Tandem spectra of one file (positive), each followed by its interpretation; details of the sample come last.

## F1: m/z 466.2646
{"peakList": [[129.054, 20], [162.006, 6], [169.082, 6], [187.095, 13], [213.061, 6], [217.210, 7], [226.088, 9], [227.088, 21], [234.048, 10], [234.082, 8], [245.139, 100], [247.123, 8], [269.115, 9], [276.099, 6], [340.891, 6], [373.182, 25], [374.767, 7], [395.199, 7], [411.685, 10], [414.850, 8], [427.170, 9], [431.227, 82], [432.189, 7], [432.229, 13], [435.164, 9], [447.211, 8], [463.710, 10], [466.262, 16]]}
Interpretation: Ion formula probably C21H40NO10+. Another ion of the same compound would help confirm this. tR 4.2 min.
Fragment ions: 129.054 = C6H9O3+ | 213.061 = C6H13O8+ | 245.139 = C12H21O5+ | 431.227 = C21H35O9+ (loss of H2O + NH3) | 466.262 = precursor

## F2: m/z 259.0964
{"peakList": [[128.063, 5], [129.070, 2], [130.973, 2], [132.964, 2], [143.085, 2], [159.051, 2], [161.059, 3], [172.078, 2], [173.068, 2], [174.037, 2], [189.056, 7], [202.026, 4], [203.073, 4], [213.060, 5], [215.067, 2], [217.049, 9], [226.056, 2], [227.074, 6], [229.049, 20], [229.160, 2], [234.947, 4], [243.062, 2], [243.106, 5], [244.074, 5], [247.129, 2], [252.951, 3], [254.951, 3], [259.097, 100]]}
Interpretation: The ion is C15H15O4+. tR 4.0 min.

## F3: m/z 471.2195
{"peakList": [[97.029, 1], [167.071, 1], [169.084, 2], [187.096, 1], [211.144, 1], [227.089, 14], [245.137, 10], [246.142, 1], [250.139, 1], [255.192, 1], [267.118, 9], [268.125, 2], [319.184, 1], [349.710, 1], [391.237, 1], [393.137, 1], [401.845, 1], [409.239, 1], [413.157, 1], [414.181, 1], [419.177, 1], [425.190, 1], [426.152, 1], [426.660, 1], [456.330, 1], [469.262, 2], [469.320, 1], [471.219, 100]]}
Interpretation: Ion C21H36NaO10+, likely [M+Na]+ of C21H36O10; structure open. A better scan would help confirm this. tR 4.2 min.
Fragment ions: 97.029 = C5H5O2+ | 167.071 = C9H11O3+ | 169.084 = C7H14NaO3+ | 187.096 = C9H15O4+ | 227.089 = C9H16NaO5+ | 245.137 = C10H22NaO5+ | 471.219 = precursor

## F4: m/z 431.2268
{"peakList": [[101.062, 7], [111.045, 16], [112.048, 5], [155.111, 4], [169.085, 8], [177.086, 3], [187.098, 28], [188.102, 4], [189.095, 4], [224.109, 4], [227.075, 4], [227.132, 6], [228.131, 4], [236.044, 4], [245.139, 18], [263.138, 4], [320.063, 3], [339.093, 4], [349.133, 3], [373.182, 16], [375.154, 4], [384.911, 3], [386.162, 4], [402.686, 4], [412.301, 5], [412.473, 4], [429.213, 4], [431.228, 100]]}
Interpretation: Ion formula probably C21H35O9+. A better scan would help confirm this. tR 4.2 min.

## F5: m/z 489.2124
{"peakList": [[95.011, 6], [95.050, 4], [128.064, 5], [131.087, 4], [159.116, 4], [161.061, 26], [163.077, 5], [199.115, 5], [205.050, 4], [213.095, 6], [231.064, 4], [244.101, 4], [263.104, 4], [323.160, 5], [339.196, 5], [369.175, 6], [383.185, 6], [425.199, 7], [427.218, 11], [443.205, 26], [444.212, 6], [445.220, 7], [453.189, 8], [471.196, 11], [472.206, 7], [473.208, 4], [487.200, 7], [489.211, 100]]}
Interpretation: The ion is C26H33O9+. tR 4.3 min.

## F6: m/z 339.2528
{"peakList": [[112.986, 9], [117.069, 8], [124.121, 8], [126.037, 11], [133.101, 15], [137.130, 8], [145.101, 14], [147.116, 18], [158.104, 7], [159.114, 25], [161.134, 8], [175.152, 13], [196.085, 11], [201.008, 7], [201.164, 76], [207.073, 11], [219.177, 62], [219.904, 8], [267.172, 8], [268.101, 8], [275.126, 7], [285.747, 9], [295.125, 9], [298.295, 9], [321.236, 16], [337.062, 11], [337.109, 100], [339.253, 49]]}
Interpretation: Ion formula probably C20H35O4+. Much of the strong signal is not assigned to this ion. tR 4.3 min.

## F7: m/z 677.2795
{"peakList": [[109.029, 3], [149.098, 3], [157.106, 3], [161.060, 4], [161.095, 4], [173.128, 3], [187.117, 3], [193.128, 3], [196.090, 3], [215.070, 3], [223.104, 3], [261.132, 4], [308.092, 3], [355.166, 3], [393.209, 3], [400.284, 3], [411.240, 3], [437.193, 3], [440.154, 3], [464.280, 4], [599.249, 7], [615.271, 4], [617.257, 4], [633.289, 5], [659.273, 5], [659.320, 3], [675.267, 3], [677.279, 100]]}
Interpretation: Ion formula probably C32H46NaO14+. Another ion of the same compound would help confirm this. tR 4.2 min.

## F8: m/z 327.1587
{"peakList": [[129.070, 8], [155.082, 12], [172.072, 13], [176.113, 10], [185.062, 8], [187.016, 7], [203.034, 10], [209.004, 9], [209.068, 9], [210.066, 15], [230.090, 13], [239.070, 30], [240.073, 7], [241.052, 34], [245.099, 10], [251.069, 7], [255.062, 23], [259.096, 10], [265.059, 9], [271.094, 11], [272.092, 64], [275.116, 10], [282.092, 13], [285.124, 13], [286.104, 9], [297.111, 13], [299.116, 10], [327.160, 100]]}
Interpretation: The ion is C20H23O4+. A better scan would help confirm this. tR 4.1 min.

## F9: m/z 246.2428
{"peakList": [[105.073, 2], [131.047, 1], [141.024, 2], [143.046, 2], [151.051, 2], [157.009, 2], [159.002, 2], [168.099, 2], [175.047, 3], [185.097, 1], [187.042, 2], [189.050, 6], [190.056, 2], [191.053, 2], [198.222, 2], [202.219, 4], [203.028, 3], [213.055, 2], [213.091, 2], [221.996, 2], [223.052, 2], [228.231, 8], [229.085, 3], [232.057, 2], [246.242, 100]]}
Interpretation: Ion formula probably C14H32NO2+. A better scan would help confirm this. tR 4.2 min.

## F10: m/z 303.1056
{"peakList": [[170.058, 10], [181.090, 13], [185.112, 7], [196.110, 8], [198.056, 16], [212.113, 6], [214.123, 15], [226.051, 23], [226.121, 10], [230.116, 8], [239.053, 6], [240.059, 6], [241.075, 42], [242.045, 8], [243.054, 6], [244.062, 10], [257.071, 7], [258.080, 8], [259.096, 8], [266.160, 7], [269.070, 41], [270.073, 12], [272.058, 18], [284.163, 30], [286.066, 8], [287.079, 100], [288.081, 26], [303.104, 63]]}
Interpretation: Ion formula probably C16H16NO5+. What was isolated is the M+1 isotope of that ion. tR 4.4 min.

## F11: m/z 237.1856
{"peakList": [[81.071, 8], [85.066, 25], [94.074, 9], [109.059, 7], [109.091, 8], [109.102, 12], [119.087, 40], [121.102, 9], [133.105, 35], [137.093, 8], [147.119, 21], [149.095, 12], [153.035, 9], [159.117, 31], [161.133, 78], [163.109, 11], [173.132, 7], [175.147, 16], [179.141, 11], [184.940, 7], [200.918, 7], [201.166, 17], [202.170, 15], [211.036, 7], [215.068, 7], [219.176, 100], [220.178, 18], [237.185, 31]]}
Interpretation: The ion is C15H25O2+. tR 4.4 min.

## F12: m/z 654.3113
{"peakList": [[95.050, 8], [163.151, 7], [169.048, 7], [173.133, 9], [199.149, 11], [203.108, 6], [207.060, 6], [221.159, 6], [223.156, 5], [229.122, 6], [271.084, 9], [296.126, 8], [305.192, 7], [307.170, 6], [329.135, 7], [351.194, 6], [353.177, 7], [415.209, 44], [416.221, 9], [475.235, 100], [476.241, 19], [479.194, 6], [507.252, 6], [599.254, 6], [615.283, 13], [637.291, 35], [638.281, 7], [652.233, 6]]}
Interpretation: Ion formula probably C32H48NO13+. Another ion of the same compound would help confirm this. tR 4.3 min.
Fragment ions: 95.050 = C6H7O+ | 173.133 = C13H17+ | 199.149 = C15H19+ | 229.122 = C15H17O2+ | 307.170 = C21H23O2+ | 475.235 = C26H35O8+ | 638.281 = C31H44NO13+ (loss of CH4)

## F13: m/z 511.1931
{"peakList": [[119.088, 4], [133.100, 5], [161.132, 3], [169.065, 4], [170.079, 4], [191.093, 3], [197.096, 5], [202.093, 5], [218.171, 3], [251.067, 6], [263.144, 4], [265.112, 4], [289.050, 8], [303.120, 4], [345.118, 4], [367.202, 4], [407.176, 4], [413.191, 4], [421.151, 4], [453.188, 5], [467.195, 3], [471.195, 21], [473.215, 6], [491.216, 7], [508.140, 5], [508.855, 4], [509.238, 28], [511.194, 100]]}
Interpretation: Ion formula probably C26H32NaO9+. A better scan would help confirm this. tR 4.3 min.

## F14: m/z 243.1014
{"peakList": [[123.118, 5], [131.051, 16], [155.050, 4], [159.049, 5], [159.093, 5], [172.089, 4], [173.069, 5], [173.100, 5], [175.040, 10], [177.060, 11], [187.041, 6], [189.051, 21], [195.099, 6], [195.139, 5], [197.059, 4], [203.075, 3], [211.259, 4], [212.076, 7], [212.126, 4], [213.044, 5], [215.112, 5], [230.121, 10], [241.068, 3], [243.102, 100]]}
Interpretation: Ion formula probably C15H15O3+. tR 4.4 min.

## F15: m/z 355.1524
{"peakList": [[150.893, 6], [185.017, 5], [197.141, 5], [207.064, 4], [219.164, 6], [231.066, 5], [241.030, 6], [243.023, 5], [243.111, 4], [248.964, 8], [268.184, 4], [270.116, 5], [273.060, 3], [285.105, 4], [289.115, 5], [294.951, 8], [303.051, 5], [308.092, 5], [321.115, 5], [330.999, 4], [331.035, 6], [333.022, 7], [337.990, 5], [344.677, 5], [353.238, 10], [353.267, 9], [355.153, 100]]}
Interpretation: Ion formula probably C19H24NaO5+. Another ion of the same compound would help confirm this. tR 4.4 min.

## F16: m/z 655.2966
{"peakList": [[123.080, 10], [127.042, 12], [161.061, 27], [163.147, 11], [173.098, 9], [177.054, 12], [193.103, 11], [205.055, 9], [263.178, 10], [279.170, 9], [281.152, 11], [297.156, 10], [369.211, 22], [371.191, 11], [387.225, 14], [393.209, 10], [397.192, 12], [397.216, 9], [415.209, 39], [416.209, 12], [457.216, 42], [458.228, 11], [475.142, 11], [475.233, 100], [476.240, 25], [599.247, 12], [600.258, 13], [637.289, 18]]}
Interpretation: Ion formula probably C32H47O14+. A better scan would help confirm this. tR 4.2 min.

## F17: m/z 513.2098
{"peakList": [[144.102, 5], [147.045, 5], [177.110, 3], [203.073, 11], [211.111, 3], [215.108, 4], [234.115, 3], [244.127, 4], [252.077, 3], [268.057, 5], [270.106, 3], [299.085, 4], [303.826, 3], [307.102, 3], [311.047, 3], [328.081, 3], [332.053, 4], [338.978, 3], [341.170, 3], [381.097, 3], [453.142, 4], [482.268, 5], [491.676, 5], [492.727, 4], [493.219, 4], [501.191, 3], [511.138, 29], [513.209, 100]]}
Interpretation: Ion formula probably C26H34NaO9+. Another ion of the same compound would help confirm this. tR 4.4 min.

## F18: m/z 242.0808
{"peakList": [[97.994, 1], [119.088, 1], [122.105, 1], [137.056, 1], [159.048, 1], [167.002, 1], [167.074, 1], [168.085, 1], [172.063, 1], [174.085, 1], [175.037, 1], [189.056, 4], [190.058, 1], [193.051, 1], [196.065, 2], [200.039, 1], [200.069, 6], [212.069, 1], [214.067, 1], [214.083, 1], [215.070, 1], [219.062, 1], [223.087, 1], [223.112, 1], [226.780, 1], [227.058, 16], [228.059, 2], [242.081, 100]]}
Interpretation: The ion is C14H12NO3+. A better scan would help confirm this. tR 4.2 min.
Fragment ions: 215.070 = C13H11O3+ (loss of HCN) | 227.058 = C13H9NO3+• | 242.081 = precursor

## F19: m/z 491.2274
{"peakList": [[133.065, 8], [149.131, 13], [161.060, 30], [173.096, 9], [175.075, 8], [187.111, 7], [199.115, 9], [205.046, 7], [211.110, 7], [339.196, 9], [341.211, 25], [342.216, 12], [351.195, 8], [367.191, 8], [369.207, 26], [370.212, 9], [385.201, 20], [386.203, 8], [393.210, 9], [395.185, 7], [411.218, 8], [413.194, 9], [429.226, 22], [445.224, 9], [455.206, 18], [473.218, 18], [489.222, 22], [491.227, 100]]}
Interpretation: Ion formula probably C26H35O9+. tR 4.3 min.
Fragment ions: 133.065 = C9H9O+ | 161.060 = C10H9O2+ | 173.096 = C12H13O+ | 175.075 = C11H11O2+ | 339.196 = C22H27O3+ | 341.211 = C22H29O3+ | 351.195 = C23H27O3+ | 367.191 = C23H27O4+ | 369.207 = C23H29O4+ | 385.201 = C23H29O5+ | 395.185 = C24H27O5+ (loss of C2H8O4) | 411.218 = C25H31O5+ (loss of CH4O4) | 445.224 = C25H33O7+ (loss of CH2O2) | 455.206 = C26H31O7+ (loss of 2 H2O) | 473.218 = C26H33O8+ (loss of H2O)

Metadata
Sample origin: Citrus sinensis
Mass spectrometer: maXis 4G
Preparation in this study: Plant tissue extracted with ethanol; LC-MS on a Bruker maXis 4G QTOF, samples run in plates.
Sample metadata: strain: Valencia; hlb disease rating: 5; genotype: rootstock: Swingle; material: Leaf
Project: UCR citrus Valencia Citron 2D leaf mapping
Tags: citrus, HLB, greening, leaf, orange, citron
